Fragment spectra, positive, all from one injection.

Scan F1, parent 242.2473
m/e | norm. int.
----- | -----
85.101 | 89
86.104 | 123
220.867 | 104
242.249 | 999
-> Best ion formula, uncertain: C15H32NO+. tR 456 s.

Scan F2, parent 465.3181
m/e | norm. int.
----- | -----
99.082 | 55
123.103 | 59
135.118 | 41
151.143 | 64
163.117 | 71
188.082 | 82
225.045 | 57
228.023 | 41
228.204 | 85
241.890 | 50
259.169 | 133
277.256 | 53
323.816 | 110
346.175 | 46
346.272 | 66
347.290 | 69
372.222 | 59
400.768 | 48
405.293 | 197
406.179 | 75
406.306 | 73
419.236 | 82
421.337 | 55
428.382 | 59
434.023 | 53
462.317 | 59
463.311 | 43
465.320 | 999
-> Best ion formula, uncertain: C25H46NaO6+. A better scan would help confirm this. tR 460 s.

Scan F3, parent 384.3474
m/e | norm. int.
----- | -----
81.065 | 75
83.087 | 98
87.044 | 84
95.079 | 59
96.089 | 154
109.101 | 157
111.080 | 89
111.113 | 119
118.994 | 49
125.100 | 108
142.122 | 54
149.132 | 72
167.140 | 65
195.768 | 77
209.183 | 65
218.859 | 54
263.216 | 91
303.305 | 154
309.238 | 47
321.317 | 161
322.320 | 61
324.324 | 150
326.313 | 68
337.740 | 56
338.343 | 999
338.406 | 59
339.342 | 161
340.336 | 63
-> Ion C23H46NO3+, likely [M+H]+ of C23H45NO3; structure open. tR 462 s.

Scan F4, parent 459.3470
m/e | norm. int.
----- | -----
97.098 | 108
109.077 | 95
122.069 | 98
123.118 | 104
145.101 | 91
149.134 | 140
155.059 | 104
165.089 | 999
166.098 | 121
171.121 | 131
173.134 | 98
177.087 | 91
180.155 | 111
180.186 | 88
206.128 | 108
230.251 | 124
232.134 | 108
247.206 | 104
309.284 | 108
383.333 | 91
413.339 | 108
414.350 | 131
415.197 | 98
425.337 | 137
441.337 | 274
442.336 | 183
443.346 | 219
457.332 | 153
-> Best ion formula, uncertain: C29H47O4+. Some main peaks are unassigned, so the spectrum may be mixed. tR 467 s.

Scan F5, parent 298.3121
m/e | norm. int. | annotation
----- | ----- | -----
83.085 | 38 | 
95.083 | 31 | 
138.134 | 22 | 
144.128 | 31 | 
159.118 | 30 | 
169.978 | 49 | 
175.982 | 25 | 
181.128 | 31 | 
205.092 | 30 | 
244.038 | 24 | 
248.834 | 22 | 
254.279 | 23 | 
256.263 | 999 | C16H34NO+ (C3H6 lost)
257.266 | 182 | 
281.292 | 22 | 
282.279 | 28 | 
296.181 | 28 | 
296.333 | 32 | 
298.310 | 908 | precursor
-> Ion C19H40NO+, likely [M+H]+ of C19H39NO; structure open. A better scan would help confirm this. Confidence 0.88. tR 473 s.
Chance of each structure for C19H39NO [M+H]+: Hexadecanoic acid propylamide, CCCCCCCCCCCCCCCC(=O)NCCC: 29%; Palmitoylisopropylamide, CCCCCCCCCCCCCCCC(=O)NC(C)C: 4%; none of these: 67%

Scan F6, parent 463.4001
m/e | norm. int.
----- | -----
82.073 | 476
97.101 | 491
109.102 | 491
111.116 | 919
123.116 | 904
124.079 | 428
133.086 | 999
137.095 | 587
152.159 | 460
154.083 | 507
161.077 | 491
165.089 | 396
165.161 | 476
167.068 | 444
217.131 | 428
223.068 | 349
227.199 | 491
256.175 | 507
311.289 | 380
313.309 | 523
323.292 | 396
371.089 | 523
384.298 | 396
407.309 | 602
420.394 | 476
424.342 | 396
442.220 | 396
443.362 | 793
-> Ion formula C26H55O6+; adduct and structure open. A better scan would help confirm this. Some main peaks are unassigned, so the spectrum may be mixed. tR 476 s.

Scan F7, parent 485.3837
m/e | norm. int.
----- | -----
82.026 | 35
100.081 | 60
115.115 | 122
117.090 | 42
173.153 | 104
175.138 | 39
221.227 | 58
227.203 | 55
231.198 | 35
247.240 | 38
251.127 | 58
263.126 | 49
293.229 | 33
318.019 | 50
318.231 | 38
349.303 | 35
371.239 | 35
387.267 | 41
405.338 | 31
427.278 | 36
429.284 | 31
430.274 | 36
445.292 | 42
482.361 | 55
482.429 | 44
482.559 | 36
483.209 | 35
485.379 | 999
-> Best ion formula, uncertain: C28H53O6+. A better scan would help confirm this. tR 476 s.

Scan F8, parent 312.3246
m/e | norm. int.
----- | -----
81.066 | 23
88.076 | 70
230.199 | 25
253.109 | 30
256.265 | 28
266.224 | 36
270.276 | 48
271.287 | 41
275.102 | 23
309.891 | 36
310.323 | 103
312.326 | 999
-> Ion formula C20H42NO+; adduct and structure open. A better scan would help confirm this. tR 483 s.

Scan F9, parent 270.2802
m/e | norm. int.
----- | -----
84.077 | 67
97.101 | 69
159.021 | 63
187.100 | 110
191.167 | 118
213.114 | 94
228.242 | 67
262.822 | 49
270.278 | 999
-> Ion formula C17H36NO+; adduct and structure open. A better scan would help confirm this. tR 488 s.

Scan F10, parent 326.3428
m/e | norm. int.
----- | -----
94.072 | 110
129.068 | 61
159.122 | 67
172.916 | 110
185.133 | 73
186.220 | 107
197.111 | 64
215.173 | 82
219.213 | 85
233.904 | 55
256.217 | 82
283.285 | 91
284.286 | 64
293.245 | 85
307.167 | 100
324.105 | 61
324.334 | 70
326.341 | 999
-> Best ion formula, uncertain: C21H44NO+. A better scan would help confirm this. tR 498 s.

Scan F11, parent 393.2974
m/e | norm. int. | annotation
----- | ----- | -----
95.086 | 66 | 
101.890 | 72 | 
113.132 | 66 | C8H17+
114.136 | 94 | 
121.101 | 72 | C9H13+
149.024 | 999 | C8H5O3+
167.037 | 202 | 
182.119 | 72 | 
213.126 | 63 | C15H17O+ (C9H24O3 lost)
229.201 | 75 | 
231.214 | 97 | 
243.172 | 100 | 
279.130 | 48 | 
345.152 | 115 | 
389.308 | 54 | 
391.186 | 57 | 
391.304 | 148 | 
393.299 | 927 | precursor
-> Best ion formula, uncertain: C24H41O4+. A better scan would help confirm this. Confidence 0.76. tR 501 s.

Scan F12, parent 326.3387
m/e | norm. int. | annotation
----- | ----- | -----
83.088 | 54 | 
116.106 | 75 | C6H14NO+
172.096 | 59 | 
186.221 | 64 | C12H28N+ (C9H16O lost)
195.212 | 54 | 
284.295 | 728 | C18H38NO+ (C3H6 lost)
285.299 | 191 | 
324.324 | 81 | 
326.343 | 999 | precursor
-> Best ion formula, uncertain: C21H44NO+. Confidence 0.80. tR 504 s.
Chance of each structure for C21H43NO [M+H]+: N-propan-2-yloctadecanamide, CCCCCCCCCCCCCCCCCC(=O)NC(C)C: 8%; 16-methyl-N-propan-2-ylheptadecanamide, CC(C)CCCCCCCCCCCCCCC(=O)NC(C)C: 4%; none of these: 88%

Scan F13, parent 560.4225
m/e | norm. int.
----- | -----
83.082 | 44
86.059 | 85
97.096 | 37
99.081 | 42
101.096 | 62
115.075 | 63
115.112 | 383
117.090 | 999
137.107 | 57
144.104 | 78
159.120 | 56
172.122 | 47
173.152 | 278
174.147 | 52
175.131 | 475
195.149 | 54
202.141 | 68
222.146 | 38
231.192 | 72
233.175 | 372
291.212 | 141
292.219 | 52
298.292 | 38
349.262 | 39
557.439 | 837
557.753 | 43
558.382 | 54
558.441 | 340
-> Low-mass fragments fit 137.107 C8H13N2+, 86.059 C4H8NO+. No confident formula. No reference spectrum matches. tR 511 s.

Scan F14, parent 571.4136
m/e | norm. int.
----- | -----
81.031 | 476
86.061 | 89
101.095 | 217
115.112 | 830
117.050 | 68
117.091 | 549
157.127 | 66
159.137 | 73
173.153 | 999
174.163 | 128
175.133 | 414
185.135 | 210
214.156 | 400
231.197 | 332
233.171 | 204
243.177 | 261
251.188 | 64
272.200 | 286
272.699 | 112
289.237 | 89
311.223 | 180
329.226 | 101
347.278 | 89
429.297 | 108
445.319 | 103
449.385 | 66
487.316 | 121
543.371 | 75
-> Low-mass fragments fit 117.091 C6H13O2+, 115.112 C7H15O+. No confident formula. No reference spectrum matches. tR 511 s.

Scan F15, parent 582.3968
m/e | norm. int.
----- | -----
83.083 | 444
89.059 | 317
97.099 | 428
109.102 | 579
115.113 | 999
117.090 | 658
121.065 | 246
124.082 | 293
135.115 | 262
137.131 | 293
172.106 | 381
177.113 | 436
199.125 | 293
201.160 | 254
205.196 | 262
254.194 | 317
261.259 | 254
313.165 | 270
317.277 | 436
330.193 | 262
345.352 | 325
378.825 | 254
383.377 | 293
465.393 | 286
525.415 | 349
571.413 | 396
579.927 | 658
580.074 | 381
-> Low-mass fragments fit 109.102 C8H13+, 89.059 C4H9O2+. Commonly read as 89.059 (polyethylene glycol unit), though other structures fit. No confident formula. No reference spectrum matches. tR 512 s.

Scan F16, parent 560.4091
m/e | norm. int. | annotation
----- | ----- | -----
79.071 | 36 | 
86.059 | 208 | 
99.082 | 73 | 
108.085 | 33 | 
115.076 | 69 | 
115.112 | 379 | C7H15O+
117.091 | 999 | C6H13O2+
118.092 | 69 | 
133.086 | 49 | 
168.117 | 52 | 
173.152 | 537 | C10H21O2+
175.134 | 620 | 
176.140 | 46 | 
188.138 | 44 | 
233.175 | 253 | 
271.115 | 40 | 
291.213 | 95 | 
292.219 | 37 | 
349.254 | 38 | 
387.324 | 36 | 
515.309 | 36 | 
525.283 | 35 | 
541.457 | 40 | 
556.931 | 41 | 
557.309 | 40 | 
557.443 | 462 | 
558.146 | 34 | 
558.443 | 209 | 
-> Best ion formula, uncertain: C37H54NO3+. A better scan would help confirm this. Confidence 0.62. tR 512 s.

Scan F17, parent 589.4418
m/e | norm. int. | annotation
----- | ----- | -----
86.060 | 116 | 
87.043 | 105 | C4H7O2+
101.096 | 116 | C6H13O+
115.076 | 207 | 
115.112 | 999 | C7H15O+
116.042 | 72 | 
116.116 | 126 | 
117.091 | 887 | C6H13O2+
137.101 | 80 | 
145.122 | 93 | C8H17O2+
160.107 | 70 | 
173.152 | 559 | C10H21O2+
174.147 | 80 | 
175.131 | 592 | 
176.133 | 192 | 
177.109 | 74 | 
203.123 | 99 | 
210.794 | 95 | 
231.196 | 124 | C13H27O3+
233.170 | 259 | 
234.175 | 257 | 
291.206 | 154 | 
310.312 | 105 | 
349.259 | 78 | C18H37O6+
466.398 | 101 | 
526.431 | 72 | 
586.047 | 80 | 
587.416 | 95 | 
-> Best ion formula, uncertain: C36H61O6+. A better scan would help confirm this. Confidence 0.55. tR 518 s.

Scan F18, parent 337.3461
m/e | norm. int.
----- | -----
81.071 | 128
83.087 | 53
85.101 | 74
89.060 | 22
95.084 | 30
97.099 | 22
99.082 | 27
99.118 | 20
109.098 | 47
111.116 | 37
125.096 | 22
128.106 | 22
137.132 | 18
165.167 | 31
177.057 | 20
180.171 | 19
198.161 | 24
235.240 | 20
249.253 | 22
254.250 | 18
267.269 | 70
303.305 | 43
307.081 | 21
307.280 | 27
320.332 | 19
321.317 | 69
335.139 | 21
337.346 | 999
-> Best ion formula, uncertain: C23H45O+. A better scan would help confirm this. tR 519 s.

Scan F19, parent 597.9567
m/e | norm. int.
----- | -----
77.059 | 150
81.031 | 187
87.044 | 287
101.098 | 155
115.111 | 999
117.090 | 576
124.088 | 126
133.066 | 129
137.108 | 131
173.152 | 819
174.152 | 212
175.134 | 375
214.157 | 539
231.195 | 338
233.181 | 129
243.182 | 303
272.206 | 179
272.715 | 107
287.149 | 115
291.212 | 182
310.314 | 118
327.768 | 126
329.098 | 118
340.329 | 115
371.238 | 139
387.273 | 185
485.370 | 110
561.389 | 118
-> Low-mass fragments fit 137.108 C8H13N2+, 87.044 C4H7O2+, 77.059 C3H9O2+. No confident formula. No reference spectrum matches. tR 520 s.

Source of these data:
Sample origin: Homo sapiens
Mass spectrometer: maXis
Study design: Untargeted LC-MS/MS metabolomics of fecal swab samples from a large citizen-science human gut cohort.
Clinical group: unhealthy (not otherwise specified)
Extract: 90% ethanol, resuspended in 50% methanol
Material: feces
Data set: AmericanGut3K dataset
